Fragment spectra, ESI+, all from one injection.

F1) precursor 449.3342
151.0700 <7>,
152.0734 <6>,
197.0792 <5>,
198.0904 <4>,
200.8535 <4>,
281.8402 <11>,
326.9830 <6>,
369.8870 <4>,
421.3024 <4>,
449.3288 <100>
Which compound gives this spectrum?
Composition C24H46N2NaO4+; not identified further. Another ion of the same compound would help confirm this. Eluted at 399 s.

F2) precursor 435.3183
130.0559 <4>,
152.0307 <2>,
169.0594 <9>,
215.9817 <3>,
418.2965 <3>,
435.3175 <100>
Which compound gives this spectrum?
Tentative composition C23H44N2NaO4+. Eluted at 412 s.
Peaks:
- 435.3175: precursor
- 418.2965: C23H41NNaO4+ loss of NH3
- 152.0307: C5H7NNaO3+
Chance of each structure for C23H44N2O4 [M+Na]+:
- N-Stearoyl glutamine, CCCCCCCCCCCCCCCCCC(=O)NC(CCC(N)=O)C(=O)O, p=46%
- other, p=54%

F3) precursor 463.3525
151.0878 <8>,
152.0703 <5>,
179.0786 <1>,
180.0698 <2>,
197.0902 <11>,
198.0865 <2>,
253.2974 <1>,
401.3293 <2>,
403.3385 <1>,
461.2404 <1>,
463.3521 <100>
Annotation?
C25H48N2NaO4+; most likely C25H48N2O4 as [M+Na]+. No structure assigned. Class: Carboxylic acids and derivatives. Another ion of the same compound would help confirm this. Eluted at 421 s.
Peaks:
- 463.3521: precursor
- 179.0786: C7H12N2NaO2+
- 152.0703: C8H10NO2+
- 151.0878: C8H11N2O+

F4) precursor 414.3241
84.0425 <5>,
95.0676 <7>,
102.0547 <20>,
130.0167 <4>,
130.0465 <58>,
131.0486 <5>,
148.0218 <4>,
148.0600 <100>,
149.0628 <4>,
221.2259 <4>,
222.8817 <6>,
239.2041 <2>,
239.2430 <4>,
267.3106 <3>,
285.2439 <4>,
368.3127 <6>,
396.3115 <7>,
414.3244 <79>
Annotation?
Likely Glu-C18:0, CCCCCCCCCCCCCCCCCC(=O)NC(CCC(=O)O)C(=O)O or a close isomer (C23H43NO5, [M+H]+). Class: Carboxylic acids and derivatives. Eluted at 424 s.
Peaks:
- 414.3244: precursor
- 396.3115: C23H42NO4+ loss of H2O
- 368.3127: C22H42NO3+ loss of CH2O2
- 285.2439: C17H33O3+ loss of C6H11NO2
- 221.2259: C16H29+ loss of C7H15NO5
- 148.0600: C5H10NO4+
- 102.0547: C4H8NO2+
- 84.0425: C4H6NO+
Chance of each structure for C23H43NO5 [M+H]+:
- Glu-C18:0, CCCCCCCCCCCCCCCCCC(=O)NC(CCC(=O)O)C(=O)O, p=89%
- other, p=11%

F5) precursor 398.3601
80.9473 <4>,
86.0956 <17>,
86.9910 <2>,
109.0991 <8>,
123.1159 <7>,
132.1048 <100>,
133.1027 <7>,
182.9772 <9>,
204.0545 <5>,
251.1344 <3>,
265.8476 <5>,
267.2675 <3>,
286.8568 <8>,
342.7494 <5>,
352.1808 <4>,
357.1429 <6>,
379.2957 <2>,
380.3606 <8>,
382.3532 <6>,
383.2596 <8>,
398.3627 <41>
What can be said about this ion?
Tentative composition C24H48NO3+. A better scan would help confirm this. Much of the strong signal is not assigned to this ion. Eluted at 487 s.

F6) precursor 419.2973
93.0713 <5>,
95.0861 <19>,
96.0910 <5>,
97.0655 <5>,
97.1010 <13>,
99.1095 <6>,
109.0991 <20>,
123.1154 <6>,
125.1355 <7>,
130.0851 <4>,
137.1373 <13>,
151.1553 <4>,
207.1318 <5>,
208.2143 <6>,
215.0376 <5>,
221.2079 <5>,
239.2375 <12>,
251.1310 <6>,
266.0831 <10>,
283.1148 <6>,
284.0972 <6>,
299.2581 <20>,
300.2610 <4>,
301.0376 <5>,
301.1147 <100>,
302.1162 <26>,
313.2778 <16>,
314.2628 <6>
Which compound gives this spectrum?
Precursor loses C6H12O6 to 239.2375. Small ions: 97.1010 C7H13+, 95.0861 C7H11+, 93.0713 C7H9+. No formula scored well. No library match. Eluted at 477 s.

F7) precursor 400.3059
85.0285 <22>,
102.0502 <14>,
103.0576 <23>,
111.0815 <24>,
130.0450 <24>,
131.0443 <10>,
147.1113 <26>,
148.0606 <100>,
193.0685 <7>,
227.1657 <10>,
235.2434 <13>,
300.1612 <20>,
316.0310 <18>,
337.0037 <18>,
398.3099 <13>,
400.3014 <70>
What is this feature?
Tentative composition C22H42NO5+. Eluted at 403 s.

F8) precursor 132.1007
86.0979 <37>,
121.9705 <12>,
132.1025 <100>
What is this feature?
C6H14NO2+; most likely C6H13NO2 as [M+H]+. No structure assigned. A better scan would help confirm this. Eluted at 581 s.
Peaks:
- 132.1025: precursor
- 86.0979: C5H12N+ loss of CH2O2
Chance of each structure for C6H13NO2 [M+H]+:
- Isoleucine, CCC(C)C(N)C(=O)O, p=27%
- Leucine, CC(C)CC(N)C(=O)O, p=5%
- other, p=68%

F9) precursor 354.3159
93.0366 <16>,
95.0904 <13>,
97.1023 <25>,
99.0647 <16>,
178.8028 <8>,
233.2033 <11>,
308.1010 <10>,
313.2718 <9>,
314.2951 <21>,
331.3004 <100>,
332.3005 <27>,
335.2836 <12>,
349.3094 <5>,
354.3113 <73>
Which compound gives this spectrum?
Small ions: 99.0647 C3H7N4+, 97.1023 C7H13+. No formula scored well. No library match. Eluted at 481 s.

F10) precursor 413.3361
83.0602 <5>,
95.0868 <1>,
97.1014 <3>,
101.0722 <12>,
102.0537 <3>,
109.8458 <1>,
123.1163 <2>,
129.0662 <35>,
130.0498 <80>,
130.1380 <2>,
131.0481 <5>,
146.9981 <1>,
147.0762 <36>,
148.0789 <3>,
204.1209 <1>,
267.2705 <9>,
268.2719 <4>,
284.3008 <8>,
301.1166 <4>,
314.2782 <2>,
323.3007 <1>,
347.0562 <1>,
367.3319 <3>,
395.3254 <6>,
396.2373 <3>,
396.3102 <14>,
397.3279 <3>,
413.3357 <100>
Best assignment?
[M+H]+ of C23H44N2O4; a weak lead is N-Stearoyl glutamine, CCCCCCCCCCCCCCCCCC(=O)NC(CCC(N)=O)C(=O)O or something close to it. Class: Carboxylic acids and derivatives. Eluted at 412 s.
Peaks:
- 413.3357: precursor
- 396.3102: C23H42NO4+ loss of NH3
- 395.3254: C23H43N2O3+ loss of H2O
- 267.2705: C18H35O+ loss of C5H10N2O3
- 147.0762: C5H11N2O3+
- 131.0481: C9H7O+
- 130.0498: C5H8NO3+
- 129.0662: C5H9N2O2+
- 101.0722: C4H9N2O+
- 83.0602: C4H7N2+
Chance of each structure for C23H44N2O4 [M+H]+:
- N-Stearoyl glutamine, CCCCCCCCCCCCCCCCCC(=O)NC(CCC(N)=O)C(=O)O, p=33%
- other, p=67%

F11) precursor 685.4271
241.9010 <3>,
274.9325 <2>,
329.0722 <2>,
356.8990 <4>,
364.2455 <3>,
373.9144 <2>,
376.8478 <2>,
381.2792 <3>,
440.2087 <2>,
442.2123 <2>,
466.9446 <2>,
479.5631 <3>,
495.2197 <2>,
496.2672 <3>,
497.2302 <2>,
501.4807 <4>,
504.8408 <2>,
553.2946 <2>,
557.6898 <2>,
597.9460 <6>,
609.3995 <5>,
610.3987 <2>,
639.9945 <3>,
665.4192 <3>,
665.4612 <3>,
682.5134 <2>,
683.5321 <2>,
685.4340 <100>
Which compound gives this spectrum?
Tentative composition C42H63NaO4P+. Another ion of the same compound would help confirm this. Eluted at 540 s.

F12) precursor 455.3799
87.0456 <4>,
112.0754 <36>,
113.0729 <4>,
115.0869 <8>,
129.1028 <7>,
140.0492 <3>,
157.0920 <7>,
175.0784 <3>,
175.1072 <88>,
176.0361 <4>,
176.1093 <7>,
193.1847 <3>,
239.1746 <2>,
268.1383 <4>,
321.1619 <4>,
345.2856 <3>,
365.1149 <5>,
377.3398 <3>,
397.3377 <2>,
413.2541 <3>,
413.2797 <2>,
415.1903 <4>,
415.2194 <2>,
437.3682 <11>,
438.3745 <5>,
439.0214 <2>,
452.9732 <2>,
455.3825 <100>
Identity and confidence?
Precursor loses H2O to 437.3682. Small ions: 115.0869 C5H11N2O+. Candidate ion formulas, none certain: C26H51N2O4+ (58% of fragment height). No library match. Eluted at 435 s.

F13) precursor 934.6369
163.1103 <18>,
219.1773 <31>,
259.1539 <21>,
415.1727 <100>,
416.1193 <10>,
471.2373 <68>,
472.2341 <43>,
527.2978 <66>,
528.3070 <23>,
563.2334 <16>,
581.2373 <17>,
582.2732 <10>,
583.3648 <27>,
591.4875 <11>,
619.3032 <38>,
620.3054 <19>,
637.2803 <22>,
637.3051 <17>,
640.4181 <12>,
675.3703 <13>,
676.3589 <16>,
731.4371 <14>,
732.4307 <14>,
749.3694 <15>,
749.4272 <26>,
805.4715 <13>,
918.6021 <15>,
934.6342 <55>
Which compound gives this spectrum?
Tentative composition C56H88NO10+. A better scan would help confirm this. Eluted at 527 s.
Peaks:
- 934.6342: precursor
- 918.6021: C55H84NO10+ loss of CH4
- 749.4272: C44H61O10+ loss of C12H27N
- 640.4181: C38H58NO7+
- 637.3051: C36H45O10+
- 583.3648: C35H51O7+
- 582.2732: C32H40NO9+
- 581.2373: C32H37O10+
- 528.3070: C34H42NO4+
- 527.2978: C31H43O7+
- 472.2341: C26H34NO7+
- 471.2373: C27H35O7+
- 259.1539: C13H23O5+
- 163.1103: C11H15O+

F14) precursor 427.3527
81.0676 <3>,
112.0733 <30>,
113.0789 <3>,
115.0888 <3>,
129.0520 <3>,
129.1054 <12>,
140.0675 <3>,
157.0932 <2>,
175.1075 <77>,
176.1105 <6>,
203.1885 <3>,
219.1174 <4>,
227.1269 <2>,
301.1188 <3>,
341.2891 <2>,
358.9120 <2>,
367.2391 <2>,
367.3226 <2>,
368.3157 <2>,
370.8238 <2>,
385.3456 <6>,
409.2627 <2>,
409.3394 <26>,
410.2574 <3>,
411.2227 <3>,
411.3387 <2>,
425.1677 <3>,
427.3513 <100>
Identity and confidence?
Tentative composition C24H47N2O4+. A better scan would help confirm this. Eluted at 397 s.
Peaks:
- 427.3513: precursor
- 409.3394: C24H45N2O3+ loss of H2O
- 385.3456: C22H45N2O3+ loss of C2H2O
- 175.1075: C7H15N2O3+

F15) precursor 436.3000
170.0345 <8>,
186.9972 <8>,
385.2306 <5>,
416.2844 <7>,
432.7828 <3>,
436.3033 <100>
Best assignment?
Composition C23H43NNaO5+; not identified further. Another ion of the same compound would help confirm this. Eluted at 426 s.

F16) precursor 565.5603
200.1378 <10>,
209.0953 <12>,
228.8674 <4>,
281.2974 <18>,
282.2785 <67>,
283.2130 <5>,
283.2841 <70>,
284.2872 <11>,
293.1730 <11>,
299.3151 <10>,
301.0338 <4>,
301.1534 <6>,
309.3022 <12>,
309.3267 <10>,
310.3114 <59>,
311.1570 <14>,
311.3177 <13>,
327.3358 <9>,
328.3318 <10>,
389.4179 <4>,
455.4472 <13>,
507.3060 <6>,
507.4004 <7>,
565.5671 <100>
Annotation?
Composition C36H73N2O2+; not identified further. A better scan would help confirm this. Eluted at 586 s.
Peaks:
- 565.5671: precursor
- 389.4179: C28H53+ loss of C8H20N2O2
- 327.3358: C20H43N2O+
- 310.3114: C20H40NO+
- 309.3267: C20H41N2+
- 282.2785: C18H36NO+
- 281.2974: C18H37N2+

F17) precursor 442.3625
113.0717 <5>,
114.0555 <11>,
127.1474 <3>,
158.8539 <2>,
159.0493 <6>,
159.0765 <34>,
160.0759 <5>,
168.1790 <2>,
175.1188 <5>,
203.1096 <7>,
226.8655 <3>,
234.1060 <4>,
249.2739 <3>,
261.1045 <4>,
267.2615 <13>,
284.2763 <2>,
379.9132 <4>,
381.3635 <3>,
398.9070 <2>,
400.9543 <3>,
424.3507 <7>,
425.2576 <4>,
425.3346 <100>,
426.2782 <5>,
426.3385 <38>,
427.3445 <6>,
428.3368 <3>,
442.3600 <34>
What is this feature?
Tentative composition C24H48N3O4+. Eluted at 407 s.
Peaks:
- 442.3600: precursor
- 425.3346: C24H45N2O4+ loss of NH3
- 424.3507: C24H46N3O3+ loss of H2O
- 160.0759: C10H10NO+
- 159.0765: C6H11N2O3+
- 114.0555: C5H8NO2+
- 113.0717: C5H9N2O+

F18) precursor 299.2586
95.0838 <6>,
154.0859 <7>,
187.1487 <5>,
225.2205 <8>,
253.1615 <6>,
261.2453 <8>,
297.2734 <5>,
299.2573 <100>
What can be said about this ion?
Tentative composition C18H35O3+. A better scan would help confirm this. Eluted at 548 s.

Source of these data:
Sample origin: Staphylococcus epidermidis
Instrument: maXis
Study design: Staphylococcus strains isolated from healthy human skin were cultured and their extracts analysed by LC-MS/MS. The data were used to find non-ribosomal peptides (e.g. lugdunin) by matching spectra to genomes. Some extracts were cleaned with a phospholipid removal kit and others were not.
Sample: setting: healthy human skin isolate; material: bacterial culture supernatant extract; medium: Tryptic Soy Broth; extract: methanol
Dataset: Staphylococcus healthy skin isolates
Repository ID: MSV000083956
